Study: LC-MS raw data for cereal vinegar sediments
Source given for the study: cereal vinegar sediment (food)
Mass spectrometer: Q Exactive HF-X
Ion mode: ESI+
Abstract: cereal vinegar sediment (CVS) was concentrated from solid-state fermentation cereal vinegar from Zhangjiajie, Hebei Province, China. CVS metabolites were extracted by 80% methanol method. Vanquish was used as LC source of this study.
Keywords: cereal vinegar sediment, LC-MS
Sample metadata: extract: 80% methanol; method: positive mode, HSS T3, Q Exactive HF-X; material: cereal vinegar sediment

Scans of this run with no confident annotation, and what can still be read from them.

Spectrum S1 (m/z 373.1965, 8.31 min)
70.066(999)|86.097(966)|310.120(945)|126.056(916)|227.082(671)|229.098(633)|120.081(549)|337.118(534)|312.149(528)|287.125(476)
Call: Best ion formula, uncertain: C17H29N2O7+. This scan alone may not settle the call. Confidence 0.70.
Peak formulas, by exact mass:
287.125 = C12H19N2O6+
126.056 = C6H8NO2+
120.081 = C8H10N+
86.097 = C5H12N+
70.066 = C4H8N+

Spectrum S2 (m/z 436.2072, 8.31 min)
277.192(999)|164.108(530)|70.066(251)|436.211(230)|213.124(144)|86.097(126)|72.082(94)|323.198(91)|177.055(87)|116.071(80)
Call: Best ion formula, uncertain: C19H31N3NaO7+. This ion alone may not settle the call. Confidence 0.53.
Peak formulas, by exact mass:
436.211 = C19H31N3NaO7+ (precursor)
323.198 = C17H27N2O4+
277.192 = C16H25N2O2+
213.124 = C10H17N2O3+
177.055 = C10H9O3+
164.108 = C10H14NO+
116.071 = C5H10NO2+
86.097 = C5H12N+
72.082 = C4H10N+
70.066 = C4H8N+

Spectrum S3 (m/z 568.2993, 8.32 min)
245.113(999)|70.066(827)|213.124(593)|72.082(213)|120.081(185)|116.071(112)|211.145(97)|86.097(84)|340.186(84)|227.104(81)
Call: By mass alone: 120.081 C8H10N+, 116.071 C5H10NO2+, 86.097 C5H12N+, 72.082 C4H10N+, 70.066 C4H8N+. Often a marker: 120.081 (phenylalanine immonium), 70.066 (proline immonium); isomers are possible.

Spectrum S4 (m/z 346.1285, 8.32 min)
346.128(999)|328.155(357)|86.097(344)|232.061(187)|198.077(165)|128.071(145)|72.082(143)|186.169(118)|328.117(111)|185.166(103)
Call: By mass alone: 128.071 C6H10NO2+, 86.097 C5H12N+, 72.082 C4H10N+. Often a marker: 86.097 (leucine or isoleucine immonium); isomers are possible.

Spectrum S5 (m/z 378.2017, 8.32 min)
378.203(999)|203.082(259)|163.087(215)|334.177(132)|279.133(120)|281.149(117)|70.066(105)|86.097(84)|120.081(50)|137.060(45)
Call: Best ion formula, uncertain: C19H28N3O5+. This ion alone may not settle the call. Confidence 0.62.
Peak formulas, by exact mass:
378.203 = C19H28N3O5+ (precursor)
334.177 = C17H24N3O4+
203.082 = C11H11N2O2+
163.087 = C9H11N2O+
137.060 = C8H9O2+
120.081 = C8H10N+
86.097 = C5H12N+
70.066 = C4H8N+

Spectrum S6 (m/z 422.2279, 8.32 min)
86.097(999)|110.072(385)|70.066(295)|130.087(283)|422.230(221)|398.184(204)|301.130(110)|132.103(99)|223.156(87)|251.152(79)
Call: Ion C21H32N3O6+, likely [M+H]+ of C21H31N3O6; structure open. Confidence 0.82.
Peak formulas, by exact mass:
422.230 = C21H32N3O6+ (precursor)
132.103 = C6H14NO2+
130.087 = C6H12NO2+
110.072 = C5H8N3+
86.097 = C5H12N+
70.066 = C4H8N+

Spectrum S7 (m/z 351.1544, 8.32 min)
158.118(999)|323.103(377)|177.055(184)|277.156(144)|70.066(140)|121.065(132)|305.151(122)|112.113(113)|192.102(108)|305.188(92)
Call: Ion C17H23N2O6+, likely [M+H]+ of C17H22N2O6; structure open. Confidence 0.72.
Peak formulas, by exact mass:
305.151 = C16H21N2O4+
277.156 = C15H21N2O3+
192.102 = C11H14NO2+
177.055 = C10H9O3+
158.118 = C8H16NO2+
121.065 = C8H9O+
112.113 = C7H14N+
70.066 = C4H8N+

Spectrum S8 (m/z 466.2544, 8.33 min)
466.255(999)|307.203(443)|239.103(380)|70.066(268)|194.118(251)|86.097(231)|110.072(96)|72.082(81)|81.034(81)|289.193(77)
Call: Formula candidates: C23H36N3O7+ 0.77. Top candidate: [M+H]+ of C23H35N3O7. If C23H36N3O7+: assigned ions: 307.203 C17H27N2O3+, 289.193 C17H25N2O2+, 239.103 C11H15N2O4+, 194.118 C11H16NO2+, 110.072 C5H8N3+, 86.097 C5H12N+, 81.034 C5H5O+, 72.082 C4H10N+, 70.066 C4H8N+.

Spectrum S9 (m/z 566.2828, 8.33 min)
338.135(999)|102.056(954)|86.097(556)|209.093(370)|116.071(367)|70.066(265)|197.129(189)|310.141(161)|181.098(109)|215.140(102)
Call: By mass alone: 116.071 C5H10NO2+, 102.056 C4H8NO2+, 86.097 C5H12N+, 70.066 C4H8N+. Often a marker: 86.097 (leucine or isoleucine immonium), 70.066 (proline immonium); isomers are possible.

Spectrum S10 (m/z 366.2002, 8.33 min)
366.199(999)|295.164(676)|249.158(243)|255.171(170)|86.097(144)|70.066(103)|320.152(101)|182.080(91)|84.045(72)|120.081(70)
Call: By mass alone: 120.081 C8H10N+, 86.097 C5H12N+, 84.045 C4H6NO+, 70.066 C4H8N+. Often a marker: 86.097 (leucine or isoleucine immonium), 70.066 (proline immonium); isomers are possible.

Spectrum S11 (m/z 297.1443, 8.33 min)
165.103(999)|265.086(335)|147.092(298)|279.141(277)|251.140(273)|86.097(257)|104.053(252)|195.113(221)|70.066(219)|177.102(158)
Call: Best ion formula, uncertain: C14H21N2O5+. Confidence 0.82.
Peak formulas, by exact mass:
251.140 = C13H19N2O3+
195.113 = C10H15N2O2+
177.102 = C10H13N2O+
165.103 = C9H13N2O+
147.092 = C9H11N2+
86.097 = C5H12N+
70.066 = C4H8N+

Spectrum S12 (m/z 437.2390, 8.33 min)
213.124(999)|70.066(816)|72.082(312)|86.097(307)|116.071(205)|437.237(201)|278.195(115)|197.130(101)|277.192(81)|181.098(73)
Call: Ion C21H33N4O6+, likely [M+H]+ of C21H32N4O6; structure open. Class: Polypeptides. Confidence 0.89.
Peak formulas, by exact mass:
437.237 = C21H33N4O6+ (precursor)
277.192 = C16H25N2O2+
213.124 = C10H17N2O3+
197.130 = C10H17N2O2+
181.098 = C9H13N2O2+
116.071 = C5H10NO2+
86.097 = C5H12N+
72.082 = C4H10N+
70.066 = C4H8N+

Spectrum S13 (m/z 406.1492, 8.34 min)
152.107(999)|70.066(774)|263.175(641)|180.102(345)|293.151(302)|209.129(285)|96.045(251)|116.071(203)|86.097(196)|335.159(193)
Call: By mass alone: 152.107 C9H14NO+, 116.071 C5H10NO2+, 96.045 C5H6NO+, 86.097 C5H12N+, 70.066 C4H8N+. Often a marker: 86.097 (leucine or isoleucine immonium), 70.066 (proline immonium); isomers are possible.

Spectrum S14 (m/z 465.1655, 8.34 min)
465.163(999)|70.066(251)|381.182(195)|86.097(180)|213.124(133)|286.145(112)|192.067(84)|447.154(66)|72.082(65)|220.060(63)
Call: By mass alone: 86.097 C5H12N+, 70.066 C4H8N+. Often a marker: 86.097 (leucine or isoleucine immonium), 70.066 (proline immonium); isomers are possible.

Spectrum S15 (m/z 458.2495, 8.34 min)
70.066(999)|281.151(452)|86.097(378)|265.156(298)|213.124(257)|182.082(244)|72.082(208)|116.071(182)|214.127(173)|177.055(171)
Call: Best ion formula, uncertain: C24H33N4O5+. What was isolated is the M+1 isotope of that ion. Confidence 0.59.

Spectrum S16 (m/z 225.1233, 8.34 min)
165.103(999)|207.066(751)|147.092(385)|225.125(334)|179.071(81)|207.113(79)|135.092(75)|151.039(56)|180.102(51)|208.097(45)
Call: Ion C11H17N2O3+, likely [M+H]+ of C11H16N2O3; structure open. Confidence 0.86.
Peak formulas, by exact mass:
225.125 = C11H17N2O3+ (precursor)
208.097 = C11H14NO3+
207.113 = C11H15N2O2+
180.102 = C10H14NO2+
179.071 = C10H11O3+
165.103 = C9H13N2O+
151.039 = C8H7O3+
147.092 = C9H11N2+
135.092 = C8H11N2+

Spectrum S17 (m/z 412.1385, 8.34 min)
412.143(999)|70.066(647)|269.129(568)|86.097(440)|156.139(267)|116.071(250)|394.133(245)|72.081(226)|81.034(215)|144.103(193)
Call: By mass alone: 156.139 C9H18NO+, 144.103 C7H14NO2+, 116.071 C5H10NO2+, 86.097 C5H12N+, 81.034 C5H5O+, 72.081 C4H10N+, 70.066 C4H8N+. Often a marker: 86.097 (leucine or isoleucine immonium), 70.066 (proline immonium); isomers are possible.

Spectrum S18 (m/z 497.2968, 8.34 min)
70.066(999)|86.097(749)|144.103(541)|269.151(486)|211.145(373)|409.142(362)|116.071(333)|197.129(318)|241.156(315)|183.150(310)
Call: Best ion formula, uncertain: C24H41N4O7+. Confidence 0.56.
Peak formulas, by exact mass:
269.151 = C13H21N2O4+
241.156 = C12H21N2O3+
211.145 = C11H19N2O2+
197.129 = C10H17N2O2+
183.150 = C10H19N2O+
144.103 = C7H14NO2+
116.071 = C5H10NO2+
86.097 = C5H12N+
70.066 = C4H8N+

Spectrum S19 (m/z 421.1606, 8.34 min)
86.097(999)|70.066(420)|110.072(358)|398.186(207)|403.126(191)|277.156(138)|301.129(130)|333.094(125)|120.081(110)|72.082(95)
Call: By mass alone: 120.081 C8H10N+, 110.072 C5H8N3+, 86.097 C5H12N+, 72.082 C4H10N+, 70.066 C4H8N+. Often a marker: 110.072 (histidine immonium), 86.097 (leucine or isoleucine immonium), 70.066 (proline immonium); isomers are possible.

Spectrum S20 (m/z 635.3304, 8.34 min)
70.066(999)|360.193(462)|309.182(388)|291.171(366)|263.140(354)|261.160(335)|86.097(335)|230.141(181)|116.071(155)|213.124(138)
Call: By mass alone: 116.071 C5H10NO2+, 86.097 C5H12N+, 70.066 C4H8N+. Often a marker: 86.097 (leucine or isoleucine immonium), 70.066 (proline immonium); isomers are possible.

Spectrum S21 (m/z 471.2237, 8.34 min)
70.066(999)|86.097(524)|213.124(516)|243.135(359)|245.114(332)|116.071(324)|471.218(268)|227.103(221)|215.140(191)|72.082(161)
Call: Best ion formula, uncertain: C24H31N4O6+. Confidence 0.62.
Possible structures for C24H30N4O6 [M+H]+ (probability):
O=C1CCC(C(=O)NC(Cc2ccccc2)C(=O)N2CCCC2C(=O)N2CCCC2C(=O)O)N1 (in silico): 13%
not listed: 87%
Peak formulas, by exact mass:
245.114 = C10H17N2O5+
243.135 = C11H19N2O4+
227.103 = C10H15N2O4+
215.140 = C10H19N2O3+
213.124 = C10H17N2O3+
116.071 = C5H10NO2+
86.097 = C5H12N+
72.082 = C4H10N+
70.066 = C4H8N+

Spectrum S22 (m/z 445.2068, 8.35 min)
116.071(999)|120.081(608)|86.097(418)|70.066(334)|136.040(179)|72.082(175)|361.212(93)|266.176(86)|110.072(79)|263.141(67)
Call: Ion C22H29N4O6+, likely [M+H]+ of C22H28N4O6; structure open. Confidence 0.72.
Peak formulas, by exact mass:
266.176 = C15H24NO3+
263.141 = C14H19N2O3+
136.040 = C7H6NO2+
120.081 = C8H10N+
116.071 = C5H10NO2+
110.072 = C5H8N3+
86.097 = C5H12N+
72.082 = C4H10N+
70.066 = C4H8N+

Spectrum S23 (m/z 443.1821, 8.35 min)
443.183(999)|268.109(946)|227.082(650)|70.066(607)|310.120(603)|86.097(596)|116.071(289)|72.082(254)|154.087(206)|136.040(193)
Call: By mass alone: 154.087 C8H12NO2+, 116.071 C5H10NO2+, 86.097 C5H12N+, 72.082 C4H10N+, 70.066 C4H8N+. Often a marker: 86.097 (leucine or isoleucine immonium), 70.066 (proline immonium); isomers are possible.

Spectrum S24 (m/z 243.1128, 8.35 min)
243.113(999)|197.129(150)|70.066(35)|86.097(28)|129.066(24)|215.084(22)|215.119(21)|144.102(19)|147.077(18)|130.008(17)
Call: Ion C14H15N2O2+, likely [M+H]+ of C14H14N2O2; structure open.

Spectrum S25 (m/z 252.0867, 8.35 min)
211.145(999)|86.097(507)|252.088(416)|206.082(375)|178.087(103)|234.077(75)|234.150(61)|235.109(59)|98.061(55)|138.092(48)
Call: Ion formula C12H14NO5+; adduct and structure open. This ion alone may not settle the call.

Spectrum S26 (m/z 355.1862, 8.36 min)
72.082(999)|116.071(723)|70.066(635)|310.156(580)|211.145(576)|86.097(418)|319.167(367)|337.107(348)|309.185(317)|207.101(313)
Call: Ion C17H27N2O6+, likely [M+H]+ of C17H26N2O6; structure open. Confidence 0.80.
Peak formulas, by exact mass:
319.167 = C17H23N2O4+
211.145 = C11H19N2O2+
116.071 = C5H10NO2+
86.097 = C5H12N+
72.082 = C4H10N+
70.066 = C4H8N+

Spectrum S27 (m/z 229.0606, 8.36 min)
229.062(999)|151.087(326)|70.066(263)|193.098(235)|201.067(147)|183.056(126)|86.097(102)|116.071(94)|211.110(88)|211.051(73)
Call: Ion C12H9N2O3+, likely [M+H]+ of C12H8N2O3; structure open.

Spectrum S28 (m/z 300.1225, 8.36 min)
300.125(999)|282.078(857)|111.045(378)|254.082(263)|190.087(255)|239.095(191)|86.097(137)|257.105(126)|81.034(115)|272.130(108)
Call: Best ion formula, uncertain: C17H18NO4+. This scan alone may not settle the call. Confidence 0.86.
Peak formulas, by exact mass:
300.125 = C17H18NO4+ (precursor)
272.130 = C16H18NO3+
257.105 = C15H15NO3+•
254.082 = C15H12NO3+
239.095 = C15H13NO2+•
190.087 = C11H12NO2+
111.045 = C6H7O2+
86.097 = C5H12N+
81.034 = C5H5O+

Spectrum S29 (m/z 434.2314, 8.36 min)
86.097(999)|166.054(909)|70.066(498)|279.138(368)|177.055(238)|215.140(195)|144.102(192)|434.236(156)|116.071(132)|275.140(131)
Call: By mass alone: 116.071 C5H10NO2+, 86.097 C5H12N+, 70.066 C4H8N+. Often a marker: 86.097 (leucine or isoleucine immonium), 70.066 (proline immonium); isomers are possible. Formula candidates: C19H36N3O6S+ 0.41.

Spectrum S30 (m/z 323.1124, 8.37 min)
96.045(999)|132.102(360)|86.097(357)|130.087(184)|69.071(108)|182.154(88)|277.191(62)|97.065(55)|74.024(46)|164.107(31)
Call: By mass alone: 132.102 C6H14NO2+, 130.087 C6H12NO2+, 97.065 C6H9O+, 96.045 C5H6NO+, 86.097 C5H12N+, 69.071 C5H9+. Often a marker: 86.097 (leucine or isoleucine immonium); isomers are possible.

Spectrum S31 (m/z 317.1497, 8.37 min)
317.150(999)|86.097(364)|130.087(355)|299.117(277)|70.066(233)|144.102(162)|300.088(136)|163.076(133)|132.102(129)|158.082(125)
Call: Best ion formula, uncertain: C17H21N2O4+. Confidence 0.52.
Peak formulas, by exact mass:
317.150 = C17H21N2O4+ (precursor)
299.117 = C17H17NO4+•
163.076 = C10H11O2+
158.082 = C7H12NO3+
144.102 = C7H14NO2+
132.102 = C6H14NO2+
130.087 = C6H12NO2+
86.097 = C5H12N+
70.066 = C4H8N+

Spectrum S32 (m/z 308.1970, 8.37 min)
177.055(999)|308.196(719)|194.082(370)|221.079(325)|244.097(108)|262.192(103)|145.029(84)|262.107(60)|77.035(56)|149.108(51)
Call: Mass differences fit CH2O2 to 262.192. By mass alone: 149.108 C9H13N2+.

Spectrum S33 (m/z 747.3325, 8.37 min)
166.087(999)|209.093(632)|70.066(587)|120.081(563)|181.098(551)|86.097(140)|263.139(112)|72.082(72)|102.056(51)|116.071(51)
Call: Best ion formula, uncertain: C38H47N6O10+. Confidence 0.72.
Possible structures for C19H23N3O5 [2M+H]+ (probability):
O=C1CCC(C(=O)NC(Cc2ccccc2)C(=O)N2CCCC2C(=O)O)N1: 7%
O=C1CCC(C(=O)N2CCCC2C(=O)NC(Cc2ccccc2)C(=O)O)N1 (in silico): 3%
not listed: 90%
Peak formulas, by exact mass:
263.139 = C12H17N5O2+•
209.093 = C10H13N2O3+
181.098 = C9H13N2O2+
166.087 = C9H12NO2+
120.081 = C8H10N+
116.071 = C5H10NO2+
102.056 = C4H8NO2+
86.097 = C5H12N+
72.082 = C4H10N+
70.066 = C4H8N+

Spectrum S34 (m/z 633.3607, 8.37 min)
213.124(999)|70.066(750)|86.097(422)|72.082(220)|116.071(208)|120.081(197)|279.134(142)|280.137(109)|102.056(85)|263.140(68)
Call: Best ion formula, uncertain: C31H49N6O8+. This spectrum alone may not be enough to confirm it. Confidence 0.73.
Peak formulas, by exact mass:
263.140 = C14H19N2O3+
213.124 = C10H17N2O3+
120.081 = C8H10N+
116.071 = C5H10NO2+
102.056 = C4H8NO2+
86.097 = C5H12N+
72.082 = C4H10N+
70.066 = C4H8N+
